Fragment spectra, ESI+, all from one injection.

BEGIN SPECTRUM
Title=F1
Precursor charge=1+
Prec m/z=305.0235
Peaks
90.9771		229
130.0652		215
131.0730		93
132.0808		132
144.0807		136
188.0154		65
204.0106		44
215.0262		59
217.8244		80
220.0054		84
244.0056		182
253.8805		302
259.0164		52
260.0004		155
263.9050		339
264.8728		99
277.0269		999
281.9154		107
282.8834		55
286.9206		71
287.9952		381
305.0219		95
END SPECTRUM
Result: Likely iron adduct ion: FeC12H13N2O4+. RT = 225 s

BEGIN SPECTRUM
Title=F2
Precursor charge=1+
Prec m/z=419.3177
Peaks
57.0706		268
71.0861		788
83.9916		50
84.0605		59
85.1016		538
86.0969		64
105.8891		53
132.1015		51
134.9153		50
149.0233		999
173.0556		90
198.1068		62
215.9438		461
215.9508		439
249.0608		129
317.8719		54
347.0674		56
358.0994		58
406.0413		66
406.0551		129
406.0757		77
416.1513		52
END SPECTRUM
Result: Small ions: 173.0556 C6H9N2O4+, 86.0969 C5H12N+, 85.1016 C6H13+, 71.0861 C5H11+, 57.0706 C4H9+. Tentative formulas, best first: C26H43O4+, score 0.28. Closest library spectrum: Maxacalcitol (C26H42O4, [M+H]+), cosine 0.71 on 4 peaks; too weak to name it. RT = 233 s

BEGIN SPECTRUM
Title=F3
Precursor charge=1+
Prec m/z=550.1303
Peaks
130.0498		73 [C5H8NO3+]
136.0392		173 [C7H6NO2+]
140.0164		47 [C6H6NOS+]
149.0378		28
170.0268		47 [C7H8NO2S+]
177.0327		999 [C5H9N2O3S+]
211.0203		69
211.0713		71 [C9H11N2O4+]
215.0480		31
215.1354		338
231.0432		517 [C8H11N2O4S+]
235.0204		134
243.0431		319 [C9H11N2O4S+]
245.0588		188
271.0201		94
288.0644		67 [C10H14N3O5S+]
306.0749		61
318.0572		28
346.0529		33
405.9648		41 [C11H8N3O10S2+]
421.0834		137
475.0944		85 [C17H23N4O8S2+]
END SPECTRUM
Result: Ion C19H28N5O10S2+, likely [M+H]+ of C19H27N5O10S2; structure open. Likely class: Carboxylic acids and derivatives. RT = 306 s

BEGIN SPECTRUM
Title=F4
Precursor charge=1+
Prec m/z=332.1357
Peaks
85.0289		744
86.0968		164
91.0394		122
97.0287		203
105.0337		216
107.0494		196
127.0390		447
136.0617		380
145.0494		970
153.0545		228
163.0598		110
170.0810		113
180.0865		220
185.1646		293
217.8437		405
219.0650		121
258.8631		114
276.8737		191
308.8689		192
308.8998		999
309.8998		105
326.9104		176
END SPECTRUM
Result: Small ions: 107.0494 C7H7O+, 97.0287 C5H5O2+, 91.0394 C3H7O3+, 86.0968 C5H12N+, 85.0289 C4H5O2+. Often a marker: 86.0968 (leucine or isoleucine immonium); isomers are possible. RT = 309 s

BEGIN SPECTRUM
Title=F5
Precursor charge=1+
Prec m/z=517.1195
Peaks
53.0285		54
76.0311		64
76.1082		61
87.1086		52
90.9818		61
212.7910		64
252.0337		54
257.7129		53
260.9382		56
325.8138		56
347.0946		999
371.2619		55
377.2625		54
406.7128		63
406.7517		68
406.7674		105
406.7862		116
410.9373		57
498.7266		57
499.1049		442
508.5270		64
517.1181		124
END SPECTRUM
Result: Ion formula probably C28H23Cl2N4O2+. RT = 311 s

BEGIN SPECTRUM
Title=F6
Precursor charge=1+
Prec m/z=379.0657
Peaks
147.0440		248 [C9H7O2+]
169.0259		310 [C9H6NaO2+]
215.0160		52 [C6H8NaO7+]
217.0506		23
217.8408		65
217.8474		24
233.0267		999 [C6H10NaO8+]
361.0525		28
379.0633		342 [precursor]
END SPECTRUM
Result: [M+Na]+ of C15H16O10; best candidate, uncertain: Coumaroyl + C6H9O8, O=C(C=Cc1ccc(O)cc1)OC(C(=O)O)C(O)C(O)C(O)C(=O)O. RT = 311 s.
Ranked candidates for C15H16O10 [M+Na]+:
Coumaroyl + C6H9O8, O=C(C=Cc1ccc(O)cc1)OC(C(=O)O)C(O)C(O)C(O)C(=O)O: 0.65
something else: 0.35

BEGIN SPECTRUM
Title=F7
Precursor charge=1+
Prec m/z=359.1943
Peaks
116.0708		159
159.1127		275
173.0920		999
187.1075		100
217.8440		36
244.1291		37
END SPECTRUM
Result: Small ions: 173.0920 C7H13N2O3+, 116.0708 C5H10NO2+. Tentative formulas, best first: C15H27N4O6+, score 0.11; C18H28N2NaO4+, score 0.09. RT = 320 s

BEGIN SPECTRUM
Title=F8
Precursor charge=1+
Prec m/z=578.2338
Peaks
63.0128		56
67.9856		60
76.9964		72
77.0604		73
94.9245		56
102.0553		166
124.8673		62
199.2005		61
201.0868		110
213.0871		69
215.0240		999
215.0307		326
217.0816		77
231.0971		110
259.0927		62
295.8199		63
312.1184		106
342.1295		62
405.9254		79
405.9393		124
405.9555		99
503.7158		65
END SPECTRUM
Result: Small ions: 102.0553 C4H8NO2+, 77.0604 C3H9O2+. RT = 321 s

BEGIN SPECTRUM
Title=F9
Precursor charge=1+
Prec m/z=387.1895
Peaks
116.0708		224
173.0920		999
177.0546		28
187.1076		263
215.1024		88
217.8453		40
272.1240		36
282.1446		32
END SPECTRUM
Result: Small ions: 173.0920 C7H13N2O3+, 116.0708 C5H10NO2+. Tentative formulas, best first: C19H28N2NaO5+, score 0.11. RT = 326 s

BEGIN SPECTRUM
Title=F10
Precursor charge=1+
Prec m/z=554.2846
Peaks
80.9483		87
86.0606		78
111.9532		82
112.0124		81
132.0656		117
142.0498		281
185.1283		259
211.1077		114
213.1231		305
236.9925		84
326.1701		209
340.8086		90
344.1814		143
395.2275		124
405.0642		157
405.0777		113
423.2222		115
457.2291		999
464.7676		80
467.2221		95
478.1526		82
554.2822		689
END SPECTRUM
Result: Small ions: 142.0498 C6H8NO3+, 132.0656 C5H10NO3+, 86.0606 C4H8NO+. RT = 335 s

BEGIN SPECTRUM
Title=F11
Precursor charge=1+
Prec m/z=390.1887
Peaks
84.0450		129 [C4H6NO+]
86.0970		482 [C5H12N+]
102.0554		85 [C4H8NO2+]
129.0659		41 [C5H9N2O2+]
130.0499		40
132.1020		999 [C6H14NO2+]
163.0388		40 [C9H7O3+]
167.0815		76 [C8H11N2O2+]
195.0765		267 [C9H11N2O3+]
197.1283		66 [C10H17N2O2+]
198.8994		27
213.0870		274 [C9H13N2O4+]
216.1820		206
216.1888		65
228.0265		111 [C9H8O7+•]
231.0976		367 [C9H15N2O5+]
241.0819		488 [C10H13N2O5+]
243.1341		254 [C11H19N2O4+]
259.0924		163 [C10H15N2O6+]
261.1444		32
354.1664		27
372.1754		27
END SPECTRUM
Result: [M+H]+ of C16H27N3O8; a weak lead is Glu-Glu-Leu, CC(C)CC(NC(=O)C(CCC(=O)O)NC(=O)C(N)CCC(=O)O)C(=O)O or something close to it. Likely class: Polypeptides. RT = 335 s.
Ranked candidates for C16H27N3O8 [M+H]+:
Glu-Glu-Leu, CC(C)CC(NC(=O)C(CCC(=O)O)NC(=O)C(N)CCC(=O)O)C(=O)O: 0.34
Glu-Glu-Ile, CCC(C)C(NC(=O)C(CCC(=O)O)NC(=O)C(N)CCC(=O)O)C(=O)O: 0.10
something else: 0.56

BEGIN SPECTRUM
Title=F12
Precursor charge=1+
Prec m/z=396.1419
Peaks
70.0658		43 [C4H8N+]
72.0814		46 [C4H10N+]
86.0970		45 [C5H12N+]
88.0398		136 [C3H6NO2+]
100.0979		45
116.8866		43
120.0810		759 [C8H10N+]
143.0452		65 [C5H7N2O3+]
159.0766		98 [C6H11N2O3+]
166.0862		999 [C9H12NO2+]
172.1846		49
175.1189		62
185.0556		861 [C7H9N2O4+]
203.0662		941 [C7H11N2O5+]
217.7482		60
217.7533		464
229.1111		40
231.0612		567 [C8H11N2O6+]
281.1132		151 [C13H17N2O5+]
314.1135		80 [C16H16N3O4+]
322.0052		51
332.1241		76 [C16H18N3O5+]
END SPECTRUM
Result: [M+H]+ of C17H21N3O8; a weak lead is Asp-Asp-Phe, NC(CC(=O)O)C(=O)NC(CC(=O)O)C(=O)NC(Cc1ccccc1)C(=O)O or something close to it. Likely class: Polypeptides. RT = 335 s.
Ranked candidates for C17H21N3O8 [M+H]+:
Asp-Asp-Phe, NC(CC(=O)O)C(=O)NC(CC(=O)O)C(=O)NC(Cc1ccccc1)C(=O)O: 0.63
something else: 0.37

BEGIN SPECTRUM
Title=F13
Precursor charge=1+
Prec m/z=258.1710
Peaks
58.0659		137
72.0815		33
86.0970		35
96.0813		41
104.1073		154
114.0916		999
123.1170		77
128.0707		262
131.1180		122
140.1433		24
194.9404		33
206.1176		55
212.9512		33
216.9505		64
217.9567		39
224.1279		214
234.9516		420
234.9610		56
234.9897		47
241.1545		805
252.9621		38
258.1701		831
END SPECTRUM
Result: Small ions: 128.0707 C6H10NO2+, 123.1170 C9H15+, 114.0916 C6H12NO+, 104.1073 C5H14NO+, 58.0659 C3H8N+. Often a marker: 104.1073 (choline); isomers are possible. RT = 336 s

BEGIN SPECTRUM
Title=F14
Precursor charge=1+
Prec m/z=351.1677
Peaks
70.0658		125 [C4H8N+]
84.0812		56 [C5H10N+]
116.0708		67 [C5H10NO2+]
120.0809		172 [C8H10N+]
124.0394		64 [C6H6NO2+]
124.0758		108 [C7H10NO+]
129.1023		54 [C6H13N2O+]
141.0657		353 [C6H9N2O2+]
141.1022		215 [C7H13N2O+]
158.0923		999 [C6H12N3O2+]
166.0863		332 [C9H12NO2+]
168.0765		72 [C7H10N3O2+]
169.0605		74 [C7H9N2O3+]
186.0873		414 [C7H12N3O3+]
237.1232		150 [C12H17N2O3+]
271.1074		143 [C15H15N2O3+]
275.1021		92 [C14H15N2O4+]
279.1239		198
288.1341		54 [C15H18N3O3+]
317.1129		188
333.1552		92 [C16H21N4O4+]
351.1657		80 [precursor]
END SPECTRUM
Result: [M+H]+ of C16H22N4O5; probably Asn-Ala-Phe, CC(NC(=O)C(N)CC(N)=O)C(=O)NC(Cc1ccccc1)C(=O)O or a near isomer. Likely class: Polypeptides. RT = 336 s.
Ranked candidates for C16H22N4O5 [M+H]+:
Asn-Ala-Phe, CC(NC(=O)C(N)CC(N)=O)C(=O)NC(Cc1ccccc1)C(=O)O: 0.72
something else: 0.28

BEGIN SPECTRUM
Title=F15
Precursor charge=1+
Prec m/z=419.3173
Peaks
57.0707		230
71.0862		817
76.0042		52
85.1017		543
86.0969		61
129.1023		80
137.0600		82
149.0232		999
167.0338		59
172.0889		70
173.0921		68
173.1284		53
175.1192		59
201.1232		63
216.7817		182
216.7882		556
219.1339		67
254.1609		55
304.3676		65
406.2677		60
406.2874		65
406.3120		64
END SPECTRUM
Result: Small ions: 173.0921 C7H13N2O3+, 86.0969 C5H12N+, 85.1017 C6H13+, 71.0862 C5H11+, 57.0707 C4H9+. RT = 337 s

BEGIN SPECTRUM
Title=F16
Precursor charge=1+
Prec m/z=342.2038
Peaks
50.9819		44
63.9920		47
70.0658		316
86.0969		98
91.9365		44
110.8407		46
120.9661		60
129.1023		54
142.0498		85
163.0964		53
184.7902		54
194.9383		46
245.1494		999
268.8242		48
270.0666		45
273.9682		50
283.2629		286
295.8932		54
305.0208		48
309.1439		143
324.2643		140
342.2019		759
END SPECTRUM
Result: Small ions: 142.0498 C6H8NO3+, 86.0969 C5H12N+, 70.0658 C4H8N+. Often a marker: 70.0658 (proline immonium); isomers are possible. RT = 337 s

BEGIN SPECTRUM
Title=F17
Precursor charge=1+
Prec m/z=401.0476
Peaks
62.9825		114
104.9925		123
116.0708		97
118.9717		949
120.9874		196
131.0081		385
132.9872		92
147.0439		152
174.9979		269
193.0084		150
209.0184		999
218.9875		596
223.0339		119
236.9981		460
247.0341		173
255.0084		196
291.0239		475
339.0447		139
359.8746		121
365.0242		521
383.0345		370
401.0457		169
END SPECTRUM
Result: Small ions: 116.0708 C5H10NO2+. RT = 340 s

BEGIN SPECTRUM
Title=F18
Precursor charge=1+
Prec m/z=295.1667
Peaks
84.0814		25
86.0970		999 [C5H12N+]
87.0558		22
88.0397		21
90.9771		51
120.0809		63 [C8H10N+]
129.1023		37
130.0863		31
136.0756		100 [C8H10NO+]
141.1022		20
147.1127		56 [C6H15N2O2+]
158.9640		21
165.0546		37
166.0862		121 [C9H12NO2+]
182.0812		202 [C9H12NO3+]
243.1437		21
246.1809		24
248.9231		31
250.0166		54
253.8808		22
295.1655		62 [precursor]
END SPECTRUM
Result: [M+H]+ of C15H22N2O4; a weak lead is H-Leu-Tyr-OH, CC(C)CC(N)C(=O)NC(Cc1ccc(O)cc1)C(=O)O or something close to it. Likely class: Carboxylic acids and derivatives. RT = 340 s.
Ranked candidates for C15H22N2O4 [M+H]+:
H-Leu-Tyr-OH, CC(C)CC(N)C(=O)NC(Cc1ccc(O)cc1)C(=O)O: 0.62
Ile-Tyr, CCC(C)C(N)C(=O)NC(Cc1ccc(O)cc1)C(=O)O: 0.11
something else: 0.27

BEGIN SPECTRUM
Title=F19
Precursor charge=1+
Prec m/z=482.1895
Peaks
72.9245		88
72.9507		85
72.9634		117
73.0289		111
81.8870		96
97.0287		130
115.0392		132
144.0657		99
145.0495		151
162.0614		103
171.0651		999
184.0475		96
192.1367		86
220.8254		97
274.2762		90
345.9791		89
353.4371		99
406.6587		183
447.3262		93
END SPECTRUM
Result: Small ions: 144.0657 C6H10NO3+, 115.0392 C5H7O3+, 97.0287 C5H5O2+, 73.0289 C3H5O2+. RT = 341 s

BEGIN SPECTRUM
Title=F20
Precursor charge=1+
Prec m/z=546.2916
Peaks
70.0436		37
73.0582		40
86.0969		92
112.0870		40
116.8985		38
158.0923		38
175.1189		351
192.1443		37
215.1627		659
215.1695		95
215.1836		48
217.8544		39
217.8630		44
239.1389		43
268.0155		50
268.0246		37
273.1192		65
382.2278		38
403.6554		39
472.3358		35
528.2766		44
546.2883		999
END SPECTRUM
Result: Small ions: 158.0923 C6H12N3O2+, 112.0870 C5H10N3+, 86.0969 C5H12N+. RT = 350 s

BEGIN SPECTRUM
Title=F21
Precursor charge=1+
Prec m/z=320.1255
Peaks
88.0398		89 [C3H6NO2+]
130.0652		235 [C9H8N+]
132.0808		107 [C9H10N+]
143.0451		156 [C5H7N2O3+]
159.0917		46 [C10H11N2+]
187.0865		50 [C11H11N2O+]
188.0705		999 [C11H10NO2+]
205.0971		545 [C11H13N2O2+]
217.0448		41
239.0814		28
243.0764		152 [C13H11N2O3+]
256.1078		55 [C14H14N3O2+]
257.0920		35
260.1028		113 [C13H14N3O3+]
274.1184		357 [C14H16N3O3+]
284.1029		69 [C15H14N3O3+]
285.0868		228 [C15H13N2O4+]
302.1134		139 [C15H16N3O4+]
320.1239		187 [precursor]
END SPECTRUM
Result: [M+H]+ of C15H17N3O5; a weak lead is aspartyltryptophan, NC(CC(=O)O)C(=O)NC(Cc1c[nH]c2ccccc12)C(=O)O or something close to it. Likely class: Carboxylic acids and derivatives. RT = 351 s.
Ranked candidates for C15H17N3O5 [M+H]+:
aspartyltryptophan, NC(CC(=O)O)C(=O)NC(Cc1c[nH]c2ccccc12)C(=O)O: 0.56
NC(CC(=O)NC(Cc1c[nH]c2ccccc12)C(=O)O)C(=O)O: 0.04
something else: 0.40

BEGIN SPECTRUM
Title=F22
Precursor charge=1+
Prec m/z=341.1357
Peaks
69.0341		23
70.0658		58 [C4H8N+]
71.0498		32
81.0341		113 [C5H5O+]
99.0444		84 [C5H7O2+]
117.0548		37
136.0756		54 [C8H10NO+]
179.0337		55 [C9H7O4+]
189.0657		37
191.0813		52 [C10H11N2O2+]
207.0763		961 [C10H11N2O3+]
244.1657		32
287.1026		26
288.2029		23
305.1131		64 [C15H17N2O5+]
313.0933		35
323.1236		999 [C15H19N2O6+]
341.1341		372 [precursor]
END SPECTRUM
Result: Ion formula probably C15H21N2O7+. RT = 352 s.
Ranked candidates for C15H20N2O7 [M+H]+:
Cc1cc2[nH]c(=O)c(=O)n(CC(O)C(O)C(O)CO)c2cc1CO (in silico): 0.12
something else: 0.88

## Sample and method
Species: Euploea core
Instrument: Q Exactive
Study design: Untargeted metabolomics of a gut segment (midgut, MG1) from the butterfly Euploea core.
Title: Euploeacore ECMG1gutsegment untargeted mzxml
MassIVE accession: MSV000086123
